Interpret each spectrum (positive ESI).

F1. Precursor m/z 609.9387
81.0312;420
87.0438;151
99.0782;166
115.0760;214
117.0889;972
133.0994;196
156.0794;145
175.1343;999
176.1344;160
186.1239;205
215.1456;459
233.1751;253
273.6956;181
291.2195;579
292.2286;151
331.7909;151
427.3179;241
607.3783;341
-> By mass alone: 115.0760 C6H11O2+, 87.0438 C4H7O2+. Elutes at 6.7 min.

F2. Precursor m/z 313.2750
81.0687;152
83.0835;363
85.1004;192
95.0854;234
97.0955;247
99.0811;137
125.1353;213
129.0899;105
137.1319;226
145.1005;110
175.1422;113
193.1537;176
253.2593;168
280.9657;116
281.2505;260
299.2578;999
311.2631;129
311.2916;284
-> Ion formula probably C19H37O3+. Some main peaks are unassigned, so the spectrum may be mixed. Elutes at 6.7 min.

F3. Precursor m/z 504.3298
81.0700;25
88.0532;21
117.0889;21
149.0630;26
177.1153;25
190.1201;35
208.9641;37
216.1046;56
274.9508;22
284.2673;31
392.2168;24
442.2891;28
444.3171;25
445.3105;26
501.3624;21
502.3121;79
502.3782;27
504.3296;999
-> By mass alone: 81.0700 C6H9+. Elutes at 6.7 min.

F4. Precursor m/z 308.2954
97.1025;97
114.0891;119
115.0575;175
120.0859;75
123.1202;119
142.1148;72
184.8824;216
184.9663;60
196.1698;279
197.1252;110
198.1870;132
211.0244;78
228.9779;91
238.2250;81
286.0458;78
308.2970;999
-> Ion formula probably C20H38NO+. Elutes at 6.8 min.

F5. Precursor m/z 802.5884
89.0593;69 = C4H9O2+
109.1016;30
133.0866;124 = C6H13O3+
177.1117;33
265.1611;33
283.2630;999 = C18H35O2+
284.2678;162
309.1862;23
415.3408;44 = C24H47O5+
785.5590;115 = C40H81O14+ (loss of NH3)
786.5715;50
802.5909;394 = C40H84NO14+ precursor
-> Tentatively CCCCCCCCCCCCCCCC(=O)OCCOCCOCCOCCOCCOCCOCCOCCOCCOCCOCCOCCO or a related isomer (C40H80O14, [M+NH4]+). Class: Fatty Acyls. Elutes at 6.8 min.
Ranked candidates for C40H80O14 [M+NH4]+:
  CCCCCCCCCCCCCCCC(=O)OCCOCCOCCOCCOCCOCCOCCOCCOCCOCCOCCOCCO: 0.40
  something else: 0.60

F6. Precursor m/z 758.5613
89.0588;84 = C4H9O2+
133.0848;58
283.2626;999 = C18H35O2+
284.2675;209
415.3391;23
741.5408;116
742.5447;35
758.5614;337 = C38H80NO13+ precursor
-> Tentatively CCCCCCCCCCCCCCCC(=O)OCCOCCOCCOCCOCCOCCOCCOCCOCCOCCOCCO or a related isomer (C38H76O13, [M+NH4]+). Class: Fatty Acyls. Elutes at 6.8 min.
Ranked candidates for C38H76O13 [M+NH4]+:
  CCCCCCCCCCCCCCCC(=O)OCCOCCOCCOCCOCCOCCOCCOCCOCCOCCOCCO: 0.41
  something else: 0.59

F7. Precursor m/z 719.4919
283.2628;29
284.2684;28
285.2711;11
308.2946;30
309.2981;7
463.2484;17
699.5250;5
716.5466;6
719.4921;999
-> Composition C36H72NaO12+; not identified further. Another ion of the same compound would help confirm this. Elutes at 6.8 min.

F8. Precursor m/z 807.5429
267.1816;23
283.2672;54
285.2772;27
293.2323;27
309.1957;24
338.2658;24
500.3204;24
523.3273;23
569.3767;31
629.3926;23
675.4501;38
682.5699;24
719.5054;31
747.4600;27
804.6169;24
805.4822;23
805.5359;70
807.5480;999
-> Composition C40H80NaO14+; not identified further. Another ion of the same compound would help confirm this. Elutes at 6.8 min.

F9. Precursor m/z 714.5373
89.0590;72 = C4H9O2+
133.0867;91 = C6H13O3+
177.1108;54
283.2631;999 = C18H35O2+
284.2680;205
285.2715;32
308.2970;29
415.3474;33
697.5101;104 = C36H73O12+ (loss of NH3)
698.5132;62
714.5366;279 = C36H76NO12+ precursor
-> Tentatively CCCCCCCCCCCCCCCC(=O)OCCOCCOCCOCCOCCOCCOCCOCCOCCOCCO or a related isomer (C36H72O12, [M+NH4]+). Class: Fatty Acyls. Elutes at 6.8 min.
Ranked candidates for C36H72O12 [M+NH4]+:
  CCCCCCCCCCCCCCCC(=O)OCCOCCOCCOCCOCCOCCOCCOCCOCCOCCO: 0.42
  something else: 0.58

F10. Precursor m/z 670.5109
89.0587;45 = C4H9O2+
133.0865;68 = C6H13O3+
177.1131;38
283.2634;999 = C18H35O2+
284.2686;191
415.3441;30
653.4799;110 = C34H69O11+ (loss of NH3)
654.4870;44
670.5115;168 = C34H72NO11+ precursor
-> Likely CCCCCCCCCCCCCCCC(=O)OCCOCCOCCOCCOCCOCCOCCOCCOCCO or a close isomer (C34H68O11, [M+NH4]+). Class: Fatty Acyls. Elutes at 6.8 min.
Ranked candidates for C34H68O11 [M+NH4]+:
  CCCCCCCCCCCCCCCC(=O)OCCOCCOCCOCCOCCOCCOCCOCCOCCO: 0.71
  something else: 0.29

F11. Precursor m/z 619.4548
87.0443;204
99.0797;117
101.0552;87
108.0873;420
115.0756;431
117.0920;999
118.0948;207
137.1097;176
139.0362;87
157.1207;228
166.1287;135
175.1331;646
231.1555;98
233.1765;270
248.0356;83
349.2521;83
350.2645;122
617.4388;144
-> By mass alone: 117.0920 C6H13O2+, 115.0756 C6H11O2+, 87.0443 C4H7O2+. Elutes at 7.0 min.

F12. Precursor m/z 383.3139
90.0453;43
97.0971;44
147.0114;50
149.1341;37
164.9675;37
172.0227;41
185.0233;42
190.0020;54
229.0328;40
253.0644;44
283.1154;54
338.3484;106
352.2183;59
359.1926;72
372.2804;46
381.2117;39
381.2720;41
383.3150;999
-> Composition C21H44NaO4+; not identified further. Another ion of the same compound would help confirm this. Elutes at 7.0 min.

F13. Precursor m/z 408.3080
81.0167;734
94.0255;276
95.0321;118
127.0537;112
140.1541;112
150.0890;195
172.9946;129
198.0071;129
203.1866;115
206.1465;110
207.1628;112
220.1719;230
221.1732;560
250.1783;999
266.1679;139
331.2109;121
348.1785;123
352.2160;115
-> By mass alone: 127.0537 C10H7+. Elutes at 7.0 min.

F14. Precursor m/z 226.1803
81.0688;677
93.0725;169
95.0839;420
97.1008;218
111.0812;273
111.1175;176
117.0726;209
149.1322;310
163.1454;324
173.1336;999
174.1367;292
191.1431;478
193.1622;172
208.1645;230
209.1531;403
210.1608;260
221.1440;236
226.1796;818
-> Composition C13H24NO2+; not identified further. This scan alone may not settle the call. Elutes at 7.0 min.

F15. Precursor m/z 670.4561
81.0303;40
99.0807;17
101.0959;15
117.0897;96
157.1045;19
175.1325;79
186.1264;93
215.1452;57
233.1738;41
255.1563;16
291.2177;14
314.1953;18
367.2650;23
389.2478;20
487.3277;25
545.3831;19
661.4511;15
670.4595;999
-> Ion formula probably C35H70KNO6P+. Another ion of the same compound would help confirm this. Elutes at 7.1 min.

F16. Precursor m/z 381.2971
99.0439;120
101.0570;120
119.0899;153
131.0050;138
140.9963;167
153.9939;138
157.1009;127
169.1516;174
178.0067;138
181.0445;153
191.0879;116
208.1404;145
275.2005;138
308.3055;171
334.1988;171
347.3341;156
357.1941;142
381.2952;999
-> Composition C21H42NaO4+; not identified further. Another ion of the same compound would help confirm this. Some main peaks are unassigned, so the spectrum may be mixed. Elutes at 7.2 min.

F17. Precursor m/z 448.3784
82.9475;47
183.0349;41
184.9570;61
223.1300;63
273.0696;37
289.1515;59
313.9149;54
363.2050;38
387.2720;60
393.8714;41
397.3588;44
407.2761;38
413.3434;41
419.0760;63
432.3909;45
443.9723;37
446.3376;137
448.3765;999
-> Composition C26H51NNaO3+; not identified further. Another ion of the same compound would help confirm this. Elutes at 7.2 min.

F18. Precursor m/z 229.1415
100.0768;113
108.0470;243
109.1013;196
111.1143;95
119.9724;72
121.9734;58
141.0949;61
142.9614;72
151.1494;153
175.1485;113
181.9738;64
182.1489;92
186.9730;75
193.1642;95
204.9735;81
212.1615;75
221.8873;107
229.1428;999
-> Neutral losses: HCl to 193.1642. Elutes at 7.3 min.

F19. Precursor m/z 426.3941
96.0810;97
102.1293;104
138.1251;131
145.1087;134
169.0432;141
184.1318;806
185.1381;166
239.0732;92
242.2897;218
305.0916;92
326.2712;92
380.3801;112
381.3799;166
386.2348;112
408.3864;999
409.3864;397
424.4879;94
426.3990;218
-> Composition C26H52NO3+; not identified further. This scan alone may not settle the call. Elutes at 7.3 min.

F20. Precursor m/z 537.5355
231.1457;29
233.2310;26
243.9834;33
281.2938;214 = C18H37N2+
282.2799;999 = C18H36NO+
283.2854;157
295.1789;26
297.2847;35
299.3081;499
300.3047;88
437.3194;42
475.3064;32
507.2386;26
509.2693;34
523.4257;30
525.8502;26
535.3335;85
537.5392;310 = C34H69N2O2+ precursor
-> Ion formula probably C34H69N2O2+. The call may need more than this one scan. Elutes at 7.3 min.
Ranked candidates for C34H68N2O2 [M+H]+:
  N-[2-(hexadecanoylamino)ethyl]hexadecanamide, CCCCCCCCCCCCCCCC(=O)NCCNC(=O)CCCCCCCCCCCCCCC: 0.42
  something else: 0.58

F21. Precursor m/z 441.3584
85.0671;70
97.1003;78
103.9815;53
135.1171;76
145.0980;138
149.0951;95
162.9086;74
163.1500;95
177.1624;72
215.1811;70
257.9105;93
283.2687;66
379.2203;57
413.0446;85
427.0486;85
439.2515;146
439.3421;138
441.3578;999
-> By mass alone: 135.1171 C10H15+, 97.1003 C7H13+. Elutes at 7.4 min.

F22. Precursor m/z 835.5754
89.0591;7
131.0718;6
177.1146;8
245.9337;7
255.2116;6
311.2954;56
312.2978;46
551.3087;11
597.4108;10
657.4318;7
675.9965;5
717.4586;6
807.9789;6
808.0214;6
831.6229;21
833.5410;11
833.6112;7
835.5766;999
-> Composition C42H84NaO14+; not identified further. Another ion of the same compound would help confirm this. Elutes at 7.5 min.

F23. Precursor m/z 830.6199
89.0594;73 = C4H9O2+
133.0851;59 = C6H13O3+
177.1109;45
311.2948;999 = C20H39O2+
312.2995;200
443.3687;25
551.3010;23
813.5891;131 = C42H85O14+ (loss of NH3)
814.5920;41
830.6224;411 = C42H88NO14+ precursor
-> Tentatively CCCCCCCCCCCCCCCCCC(=O)OCCOCCOCCOCCOCCOCCOCCOCCOCCOCCOCCOCCO or a related isomer (C42H84O14, [M+NH4]+). Class: Fatty Acyls. Elutes at 7.5 min.
Ranked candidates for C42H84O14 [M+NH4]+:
  CCCCCCCCCCCCCCCCCC(=O)OCCOCCOCCOCCOCCOCCOCCOCCOCCOCCOCCOCCO: 0.42
  something else: 0.58

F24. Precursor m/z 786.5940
89.0595;89 = C4H9O2+
133.0861;65 = C6H13O3+
177.1110;43 = C8H17O4+
184.0747;42 = C12H10NO+
221.1403;22
311.2946;999 = C20H39O2+
312.2990;240
507.2794;21
769.5651;99 = C40H81O13+ (loss of NH3)
770.5712;42
786.5958;312 = C40H84NO13+ precursor
-> Tentatively CCCCCCCCCCCCCCCCCC(=O)OCCOCCOCCOCCOCCOCCOCCOCCOCCOCCOCCO or a related isomer (C40H80O13, [M+NH4]+). Class: Fatty Acyls. Elutes at 7.5 min.
Ranked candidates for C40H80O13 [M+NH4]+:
  CCCCCCCCCCCCCCCCCC(=O)OCCOCCOCCOCCOCCOCCOCCOCCOCCOCCOCCO: 0.39
  something else: 0.61

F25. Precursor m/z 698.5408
89.0593;59 = C4H9O2+
133.0869;54 = C6H13O3+
177.1122;28
311.2954;999 = C20H39O2+
312.2990;181
443.3796;20
681.5141;104 = C36H73O11+ (loss of NH3)
682.5198;34
698.5428;190 = C36H76NO11+ precursor
-> Likely CCCCCCCCCCCCCCCCCC(=O)OCCOCCOCCOCCOCCOCCOCCOCCOCCO or a close isomer (C36H72O11, [M+NH4]+). Class: Fatty Acyls. Elutes at 7.5 min.
Ranked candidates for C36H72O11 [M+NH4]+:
  CCCCCCCCCCCCCCCCCC(=O)OCCOCCOCCOCCOCCOCCOCCOCCOCCO: 0.70
  something else: 0.30

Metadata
Mass spectrometer: maXis
Run type: blank
Method: RP C18 LC-MS/MS positive, maXis qTOF
Title: AMG 500 antibiotics 09222016
